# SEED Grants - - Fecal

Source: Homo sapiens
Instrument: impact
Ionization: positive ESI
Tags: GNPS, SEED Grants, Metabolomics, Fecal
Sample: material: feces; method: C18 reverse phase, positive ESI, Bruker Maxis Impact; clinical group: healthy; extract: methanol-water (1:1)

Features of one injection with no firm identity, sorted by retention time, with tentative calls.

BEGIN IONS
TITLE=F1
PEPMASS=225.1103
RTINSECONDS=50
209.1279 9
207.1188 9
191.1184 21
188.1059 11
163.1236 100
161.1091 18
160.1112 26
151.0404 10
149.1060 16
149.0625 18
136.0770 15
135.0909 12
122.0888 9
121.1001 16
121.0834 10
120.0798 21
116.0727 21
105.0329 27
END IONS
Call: Unknown.

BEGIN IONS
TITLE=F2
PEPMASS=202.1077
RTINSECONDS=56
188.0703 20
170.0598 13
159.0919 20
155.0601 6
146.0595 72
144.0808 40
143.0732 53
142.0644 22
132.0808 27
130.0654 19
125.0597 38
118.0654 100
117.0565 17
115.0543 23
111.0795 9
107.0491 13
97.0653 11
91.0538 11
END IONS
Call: Not annotated.

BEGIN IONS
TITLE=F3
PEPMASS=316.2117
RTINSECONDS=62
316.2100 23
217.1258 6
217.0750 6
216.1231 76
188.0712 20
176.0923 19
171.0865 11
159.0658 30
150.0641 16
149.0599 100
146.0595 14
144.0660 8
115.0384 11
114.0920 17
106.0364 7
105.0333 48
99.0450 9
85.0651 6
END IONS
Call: Tentatively COC(=O)CCC(=O)OCCN1C(C)(C)CC(O)CC1(C)C or a related isomer (C16H29NO5, [M+H]+). (p = 0.52).
Candidates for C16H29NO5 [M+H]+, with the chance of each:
- COC(=O)CCC(=O)OCCN1C(C)(C)CC(O)CC1(C)C 41%
- C=C(CC(=O)OC)OOCCN1C(C)(C)CC(O)CC1(C)C 7%
- COC(=O)CCC(=O)OCCN1C(C)(C)CCC(O)C1(C)C 5%
- none of these 47%
Annotated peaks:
- 85.0651 C5H9O+
- 99.0450 C5H7O2+
- 105.0333 C7H5O+
- 114.0920 C6H12NO+
- 115.0384 C5H7O3+
- 144.0660 C6H10NO3+
- 146.0595 C9H8NO+
- 149.0599 C9H9O2+
- 159.0658 C7H11O4+
- 176.0923 C7H14NO4+
- 216.1231 C10H18NO4+

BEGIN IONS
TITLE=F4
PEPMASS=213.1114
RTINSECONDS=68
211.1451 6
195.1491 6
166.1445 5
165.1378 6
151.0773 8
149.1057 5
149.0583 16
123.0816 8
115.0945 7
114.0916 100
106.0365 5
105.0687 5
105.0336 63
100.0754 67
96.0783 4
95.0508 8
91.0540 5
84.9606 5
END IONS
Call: Best ion formula, uncertain: C11H17O4+. This scan alone may not settle the call. Some main peaks are unassigned, so the spectrum may be mixed.

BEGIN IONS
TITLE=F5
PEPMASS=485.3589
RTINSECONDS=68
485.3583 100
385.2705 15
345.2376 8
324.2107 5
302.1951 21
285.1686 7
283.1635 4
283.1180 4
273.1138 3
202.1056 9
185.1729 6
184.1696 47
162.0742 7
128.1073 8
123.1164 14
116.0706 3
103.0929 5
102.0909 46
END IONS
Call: Tentatively CC1(C)CC(OC(=O)CCC(=O)OC2CC(C)(C)N(CCO)C(C)(C)C2)CC(C)(C)N1CCO or a related isomer (C26H48N2O6, [M+H]+). (p = 0.52).
Candidates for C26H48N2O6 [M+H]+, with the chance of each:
- CC1(C)CC(OC(=O)CCC(=O)OC2CC(C)(C)N(CCO)C(C)(C)C2)CC(C)(C)N1CCO 30%
- CCON1C(C)(C)CC(OC(=O)CCC(=O)OC2CC(C)(C)N(OCC)C(C)(C)C2)CC1(C)C 5%
- none of these 65%
Annotated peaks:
- 102.0909 C5H12NO+
- 116.0706 C5H10NO2+
- 123.1164 C9H15+
- 128.1073 C7H14NO+
- 162.0742 C6H12NO4+
- 184.1696 C11H22NO+
- 202.1056 C9H16NO4+
- 283.1635 C14H23N2O4+
- 285.1686 C15H25O5+
- 302.1951 C15H28NO5+
- 345.2376 C17H33N2O5+
- 485.3583 C26H49N2O6+ precursor

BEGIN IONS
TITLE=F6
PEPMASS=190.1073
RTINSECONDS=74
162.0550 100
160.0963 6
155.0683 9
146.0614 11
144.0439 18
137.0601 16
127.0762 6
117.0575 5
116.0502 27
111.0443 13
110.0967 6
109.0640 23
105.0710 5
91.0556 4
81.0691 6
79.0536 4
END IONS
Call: Ion C8H16NO4+, likely [M+NH4]+ of C8H12O4; structure open. Some main peaks are unassigned, so the spectrum may be mixed.

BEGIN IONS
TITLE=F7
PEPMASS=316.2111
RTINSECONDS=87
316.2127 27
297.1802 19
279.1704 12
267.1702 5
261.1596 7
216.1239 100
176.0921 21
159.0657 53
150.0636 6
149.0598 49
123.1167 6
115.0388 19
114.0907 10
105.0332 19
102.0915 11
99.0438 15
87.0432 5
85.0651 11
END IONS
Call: Tentatively COC(=O)CCC(=O)OCCN1C(C)(C)CC(O)CC1(C)C or a related isomer (C16H29NO5, [M+H]+). (p = 0.52).
Candidates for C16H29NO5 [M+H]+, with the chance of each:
- COC(=O)CCC(=O)OCCN1C(C)(C)CC(O)CC1(C)C 41%
- C=C(CC(=O)OC)OOCCN1C(C)(C)CC(O)CC1(C)C 7%
- COC(=O)CCC(=O)OCCN1C(C)(C)CCC(O)C1(C)C 5%
- none of these 47%
Annotated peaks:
- 85.0651 C5H9O+
- 87.0432 C4H7O2+
- 99.0438 C5H7O2+
- 102.0915 C5H12NO+
- 105.0332 C7H5O+
- 114.0907 C6H12NO+
- 115.0388 C5H7O3+
- 123.1167 C9H15+
- 149.0598 C9H9O2+
- 159.0657 C7H11O4+
- 176.0921 C7H14NO4+
- 216.1239 C10H18NO4+
- 316.2127 C16H30NO5+ precursor

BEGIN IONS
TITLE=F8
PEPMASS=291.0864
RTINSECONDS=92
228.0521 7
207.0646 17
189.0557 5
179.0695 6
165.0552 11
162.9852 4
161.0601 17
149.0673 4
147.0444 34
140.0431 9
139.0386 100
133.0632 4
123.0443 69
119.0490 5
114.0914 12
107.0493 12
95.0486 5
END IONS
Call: Likely epicatechin, Oc1cc(O)c2c(c1)OC(c1ccc(O)c(O)c1)C(O)C2 (C15H14O6, [M+H]+). Class: Flavonoids. (p = 0.80).
Candidates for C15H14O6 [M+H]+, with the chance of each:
- epicatechin, Oc1cc(O)c2c(c1)OC(c1ccc(O)c(O)c1)C(O)C2 80%
- none of these 20%
Annotated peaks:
- 95.0486 C6H7O+
- 107.0493 C7H7O+ hydroxybenzyl
- 119.0490 C8H7O+
- 123.0443 C7H7O2+
- 133.0632 C9H9O+
- 139.0386 C7H7O3+
- 147.0444 C9H7O2+
- 161.0601 C10H9O2+
- 165.0552 C9H9O3+
- 179.0695 C10H11O3+
- 189.0557 C11H9O3+
- 207.0646 C11H11O4+ loss of C4H4O2

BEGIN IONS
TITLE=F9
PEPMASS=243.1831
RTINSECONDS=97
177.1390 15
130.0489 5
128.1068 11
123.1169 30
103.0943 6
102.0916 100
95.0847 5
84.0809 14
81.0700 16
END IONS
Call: Low-mass fragments fit 84.0809 C5H10N+. Tentative formulas, best first: C11H23N4O2+ 0.09.

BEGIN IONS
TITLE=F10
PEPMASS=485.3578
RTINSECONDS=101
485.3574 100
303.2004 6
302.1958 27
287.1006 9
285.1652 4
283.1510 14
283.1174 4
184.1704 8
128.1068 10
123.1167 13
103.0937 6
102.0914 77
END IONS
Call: [M+H]+ of C26H48N2O6; best candidate, uncertain: CC1(C)CC(OC(=O)CCC(=O)OC2CC(C)(C)N(CCO)C(C)(C)C2)CC(C)(C)N1CCO. (p = 0.69).
Candidates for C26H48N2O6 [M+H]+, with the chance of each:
- CC1(C)CC(OC(=O)CCC(=O)OC2CC(C)(C)N(CCO)C(C)(C)C2)CC(C)(C)N1CCO 69%
- CCON1C(C)(C)CC(OC(=O)CCC(=O)OC2CC(C)(C)N(OCC)C(C)(C)C2)CC1(C)C 4%
- none of these 27%
Annotated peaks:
- 102.0914 C5H12NO+
- 123.1167 C9H15+
- 128.1068 C7H14NO+
- 184.1704 C11H22NO+
- 283.1510 C15H23O5+
- 302.1958 C15H28NO5+
- 485.3574 C26H49N2O6+ precursor

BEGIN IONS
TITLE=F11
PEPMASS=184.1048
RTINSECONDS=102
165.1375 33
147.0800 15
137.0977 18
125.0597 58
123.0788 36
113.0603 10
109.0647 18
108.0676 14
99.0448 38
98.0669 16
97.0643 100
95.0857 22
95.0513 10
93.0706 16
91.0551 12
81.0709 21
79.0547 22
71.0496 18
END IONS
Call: No annotation.

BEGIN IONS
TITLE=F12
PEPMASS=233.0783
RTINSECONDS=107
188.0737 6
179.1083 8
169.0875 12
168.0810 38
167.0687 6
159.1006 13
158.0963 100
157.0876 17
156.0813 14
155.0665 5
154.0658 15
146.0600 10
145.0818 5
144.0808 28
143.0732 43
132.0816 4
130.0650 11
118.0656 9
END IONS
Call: Best ion formula, uncertain: C11H14NaO4+. Another ion of the same compound would help confirm this. Some main peaks are unassigned, so the spectrum may be mixed.

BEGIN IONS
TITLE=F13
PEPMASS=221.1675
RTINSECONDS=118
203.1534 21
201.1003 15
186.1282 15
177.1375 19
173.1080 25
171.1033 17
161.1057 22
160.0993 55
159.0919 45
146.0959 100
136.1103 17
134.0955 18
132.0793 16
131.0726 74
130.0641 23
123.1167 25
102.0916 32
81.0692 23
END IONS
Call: Best ion formula, uncertain: C13H21N2O+. This scan alone may not settle the call. (p = 0.78).
Annotated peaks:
- 81.0692 C6H9+
- 102.0916 C5H12NO+
- 123.1167 C9H15+ loss of C4H6N2O
- 132.0793 C9H10N+ loss of C4H11NO
- 134.0955 C9H12N+ loss of C4H9NO
- 136.1103 C9H14N+ loss of C4H7NO
- 146.0959 C10H12N+ loss of C3H9NO
- 159.0919 C10H11N2+ loss of C3H10O
- 161.1057 C10H13N2+ loss of C3H8O
- 173.1080 C11H13N2+ loss of C2H8O
- 177.1375 C11H17N2+ loss of C2H4O
- 186.1282 C13H16N+ loss of H2O + NH3
- 203.1534 C13H19N2+ loss of H2O

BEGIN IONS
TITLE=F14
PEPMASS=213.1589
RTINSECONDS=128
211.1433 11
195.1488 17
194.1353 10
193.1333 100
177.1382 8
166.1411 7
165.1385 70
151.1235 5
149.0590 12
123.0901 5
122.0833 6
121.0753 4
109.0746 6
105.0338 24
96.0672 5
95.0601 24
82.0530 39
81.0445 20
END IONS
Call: Ion C11H21N2O2+, likely [M+H]+ of C11H20N2O2; structure open. (p = 0.98).
Annotated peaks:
- 81.0445 C4H5N2+
- 95.0601 C5H7N2+
- 105.0338 C7H5O+
- 109.0746 C6H9N2+
- 123.0901 C7H11N2+ loss of C4H10O2
- 151.1235 C9H15N2+ loss of C2H6O2
- 165.1385 C10H17N2+ loss of CH4O2
- 177.1382 C11H17N2+ loss of 2 H2O
- 195.1488 C11H19N2O+ loss of H2O

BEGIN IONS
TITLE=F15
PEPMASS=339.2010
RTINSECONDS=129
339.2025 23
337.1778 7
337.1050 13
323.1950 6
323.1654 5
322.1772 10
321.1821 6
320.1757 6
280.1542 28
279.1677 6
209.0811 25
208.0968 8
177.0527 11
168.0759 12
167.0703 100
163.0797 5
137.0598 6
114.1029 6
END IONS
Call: Tentative formulas, best first: C16H27N4O4+ 0.39.

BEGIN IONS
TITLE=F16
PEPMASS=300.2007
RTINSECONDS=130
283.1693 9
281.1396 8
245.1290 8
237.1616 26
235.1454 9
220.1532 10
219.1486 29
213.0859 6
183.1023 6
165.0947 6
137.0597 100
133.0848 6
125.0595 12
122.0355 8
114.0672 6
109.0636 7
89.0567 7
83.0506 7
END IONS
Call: Best ion formula, uncertain: C12H30NO7+. This scan alone may not settle the call. (p = 0.65).
Annotated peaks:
- 83.0506 C5H7O+
- 109.0636 C7H9O+
- 125.0595 C7H9O2+
- 133.0848 C6H13O3+
- 137.0597 C8H9O2+
- 183.1023 C10H15O3+

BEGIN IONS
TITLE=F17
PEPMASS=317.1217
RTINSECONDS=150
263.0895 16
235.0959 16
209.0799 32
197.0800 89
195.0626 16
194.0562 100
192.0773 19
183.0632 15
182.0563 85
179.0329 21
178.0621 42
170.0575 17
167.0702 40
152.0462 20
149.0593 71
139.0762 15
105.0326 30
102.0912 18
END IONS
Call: Ion C14H21O8+, likely [M+H]+ of C14H20O8; structure open. This scan alone may not settle the call. (p = 0.70).
Annotated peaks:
- 105.0326 C7H5O+
- 139.0762 C8H11O2+
- 149.0593 C9H9O2+
- 167.0702 C9H11O3+
- 183.0632 C9H11O4+
- 195.0626 C10H11O4+
- 197.0800 C10H13O4+
- 209.0799 C11H13O4+
- 235.0959 C13H15O4+ loss of CH6O4
- 263.0895 C14H15O5+ loss of 3 H2O

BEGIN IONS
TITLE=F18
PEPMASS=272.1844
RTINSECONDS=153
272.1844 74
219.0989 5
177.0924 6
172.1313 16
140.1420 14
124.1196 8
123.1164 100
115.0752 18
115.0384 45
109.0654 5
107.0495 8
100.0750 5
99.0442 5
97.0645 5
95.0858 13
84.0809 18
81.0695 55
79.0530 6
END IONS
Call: Ion C14H26NO4+, likely [M+H]+ of C14H25NO4; structure open. (p = 0.89).
Candidates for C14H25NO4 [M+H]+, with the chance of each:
- CC1(C)CC(OC(=O)CCCC(=O)O)CC(C)(C)N1 39%
- COC(=O)CCC(=O)OC1CC(C)(C)NC(C)(C)C1 24%
- CC(CC(=O)OC1CC(C)(C)NC(C)(C)C1)C(=O)O 5%
- none of these 32%
Annotated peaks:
- 79.0530 C6H7+
- 81.0695 C6H9+
- 84.0809 C5H10N+
- 95.0858 C7H11+
- 97.0645 C6H9O+
- 99.0442 C5H7O2+
- 100.0750 C5H10NO+
- 107.0495 C7H7O+
- 109.0654 C7H9O+
- 115.0384 C5H7O3+
- 115.0752 C6H11O2+
- 123.1164 C9H15+
- 140.1420 C9H18N+
- 172.1313 C9H18NO2+
- 177.0924 C11H13O2+ loss of C3H13NO2
- 272.1844 C14H26NO4+ precursor

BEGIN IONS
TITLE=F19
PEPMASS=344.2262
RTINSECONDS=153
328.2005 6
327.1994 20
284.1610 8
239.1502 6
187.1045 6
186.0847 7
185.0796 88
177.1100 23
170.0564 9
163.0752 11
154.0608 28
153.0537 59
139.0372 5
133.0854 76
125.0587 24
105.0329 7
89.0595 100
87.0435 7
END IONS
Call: Likely heptaethylene glycol, OCCOCCOCCOCCOCCOCCOCCO (C14H30O8, [M+NH4]+). (p = 0.85).
Candidates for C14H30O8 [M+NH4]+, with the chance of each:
- heptaethylene glycol, OCCOCCOCCOCCOCCOCCOCCO 85%
- none of these 15%
Annotated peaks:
- 87.0435 C4H7O2+
- 89.0595 C4H9O2+ from *CCOCCO
- 105.0329 C7H5O+
- 125.0587 C7H9O2+
- 133.0854 C6H13O3+ from *CCOCCOCCO
- 139.0372 C7H7O3+
- 153.0537 C8H9O3+
- 163.0752 C10H11O2+
- 177.1100 C8H17O4+ from *CCOCCOCCOCCO
- 185.0796 C9H13O4+
- 239.1502 C10H23O6+ from *OCCOCCOCCOCCOCCO
- 327.1994 C14H31O8+ loss of NH3

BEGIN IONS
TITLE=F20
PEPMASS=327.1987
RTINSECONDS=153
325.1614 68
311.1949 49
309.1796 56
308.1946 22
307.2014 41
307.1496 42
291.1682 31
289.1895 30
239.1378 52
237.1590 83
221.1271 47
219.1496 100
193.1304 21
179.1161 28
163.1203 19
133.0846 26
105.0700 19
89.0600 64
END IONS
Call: Best ion formula, uncertain: C14H31O8+. This scan alone may not settle the call. Some main peaks are unassigned, so the spectrum may be mixed.

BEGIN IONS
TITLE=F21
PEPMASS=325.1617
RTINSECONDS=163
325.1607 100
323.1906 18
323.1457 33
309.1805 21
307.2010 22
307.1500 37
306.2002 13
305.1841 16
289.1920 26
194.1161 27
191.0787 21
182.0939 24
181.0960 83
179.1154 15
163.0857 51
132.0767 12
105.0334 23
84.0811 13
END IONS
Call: The ion at 163.0857 would be the monomer if this is a proton-bound dimer. Neutral losses: H2O to 307.1500. Low-mass fragments fit 84.0811 C5H10N+. Tentative formulas, best first: C12H25N2O8+ 0.34.

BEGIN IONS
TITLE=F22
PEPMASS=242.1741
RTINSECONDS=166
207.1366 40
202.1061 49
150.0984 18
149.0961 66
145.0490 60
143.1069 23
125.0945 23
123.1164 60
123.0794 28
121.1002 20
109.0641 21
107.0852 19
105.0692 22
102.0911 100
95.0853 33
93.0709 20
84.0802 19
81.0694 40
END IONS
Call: Neutral losses: H2O + NH3 to 207.1366. Tentative formulas, best first: C13H24NO3+ 0.53. If right, neutral C13H23NO3, [M+H]+. Under C13H24NO3+: peaks explained: 207.1366 C13H19O2+, 149.0961 C10H13O+, 143.1069 C8H15O2+, 125.0945 C8H13O+, 123.1164 C9H15+, 123.0794 C8H11O+, 121.1002 C9H13+, 109.0641 C7H9O+, 107.0852 C8H11+, 105.0692 C8H9+, 102.0911 C5H12NO+, 95.0853 C7H11+, 93.0709 C7H9+, 84.0802 C5H10N+, 81.0694 C6H9+.

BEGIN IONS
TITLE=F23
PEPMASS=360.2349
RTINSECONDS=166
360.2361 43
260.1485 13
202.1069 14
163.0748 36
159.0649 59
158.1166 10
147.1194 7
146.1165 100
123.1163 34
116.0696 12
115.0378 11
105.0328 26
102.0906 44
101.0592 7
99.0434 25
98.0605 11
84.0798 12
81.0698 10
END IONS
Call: Low-mass fragments fit 116.0696 C5H10NO2+, 84.0798 C5H10N+. Tentative formulas, best first: C18H34NO6+ 0.22.

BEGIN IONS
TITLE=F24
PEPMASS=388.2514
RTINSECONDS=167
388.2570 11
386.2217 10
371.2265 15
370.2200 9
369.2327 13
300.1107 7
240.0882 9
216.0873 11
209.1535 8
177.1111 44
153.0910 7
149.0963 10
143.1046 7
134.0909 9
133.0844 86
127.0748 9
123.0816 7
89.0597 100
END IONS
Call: Likely Octaethylene glycol, OCCOCCOCCOCCOCCOCCOCCOCCO (C16H34O9, [M+NH4]+). Class: Organooxygen compounds. This scan alone may not settle the call. (p = 0.80).
Candidates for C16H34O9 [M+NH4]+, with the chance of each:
- Octaethylene glycol, OCCOCCOCCOCCOCCOCCOCCOCCO 80%
- none of these 20%
Annotated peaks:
- 89.0597 C4H9O2+ from *CCOCCO
- 123.0816 C8H11O+
- 127.0748 C7H11O2+
- 133.0844 C6H13O3+ from *CCOCCOCCO
- 143.1046 C8H15O2+
- 149.0963 C10H13O+
- 153.0910 C9H13O2+
- 177.1111 C8H17O4+ from *CCOCCOCCOCCO
- 209.1535 C13H21O2+
- 371.2265 C16H35O9+ loss of NH3
- 388.2570 C16H38NO9+ precursor

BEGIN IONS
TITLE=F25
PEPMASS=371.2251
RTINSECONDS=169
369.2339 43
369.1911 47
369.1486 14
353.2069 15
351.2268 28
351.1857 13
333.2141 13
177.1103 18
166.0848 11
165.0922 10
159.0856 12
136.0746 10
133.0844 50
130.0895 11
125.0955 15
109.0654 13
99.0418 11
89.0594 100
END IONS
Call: [M+H]+ of C16H34O9; best candidate, uncertain: Octaethylene glycol, OCCOCCOCCOCCOCCOCCOCCOCCO. This scan alone may not settle the call. (p = 0.63).
Candidates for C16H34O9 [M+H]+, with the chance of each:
- Octaethylene glycol, OCCOCCOCCOCCOCCOCCOCCOCCO 63%
- none of these 37%
Annotated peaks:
- 89.0594 C4H9O2+
- 109.0654 C7H9O+
- 125.0955 C8H13O+
- 133.0844 C6H13O3+
- 165.0922 C10H13O2+
- 177.1103 C8H17O4+
